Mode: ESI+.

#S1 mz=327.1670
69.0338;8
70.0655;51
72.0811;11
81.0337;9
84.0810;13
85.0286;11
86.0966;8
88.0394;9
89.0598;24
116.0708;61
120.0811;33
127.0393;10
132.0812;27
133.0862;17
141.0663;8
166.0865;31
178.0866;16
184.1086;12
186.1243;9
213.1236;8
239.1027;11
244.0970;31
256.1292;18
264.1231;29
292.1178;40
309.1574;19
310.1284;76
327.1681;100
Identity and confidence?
Losses from the precursor: H2O to 309.1574. Low-mass fragments fit 166.0865 C9H12NO2+, 141.0663 C6H9N2O2+, 133.0862 C6H13O3+, 132.0812 C9H10N+, 127.0393 C6H7O3+, 120.0811 C8H10N+, 116.0708 C5H10NO2+, 89.0598 C4H9O2+, 88.0394 C3H6NO2+, 86.0966 C5H12N+, 85.0286 C4H5O2+, 84.0810 C5H10N+, 81.0337 C5H5O+, 72.0811 C4H10N+, 70.0655 C4H8N+, 69.0338 C4H5O+. Commonly read as 133.0862 (polyethylene glycol unit), 120.0811 (phenylalanine immonium), 89.0598 (polyethylene glycol unit), though other structures fit. Candidate ion formulas, none certain: C14H23N4O5+ (score 0.44, explains 96%). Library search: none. Retention time: 0.7 min.

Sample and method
Organism: Homo sapiens
MS platform: Q Exactive
Study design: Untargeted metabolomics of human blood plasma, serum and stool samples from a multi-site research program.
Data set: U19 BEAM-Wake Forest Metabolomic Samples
Tags: Serum, Plasma, Fecal
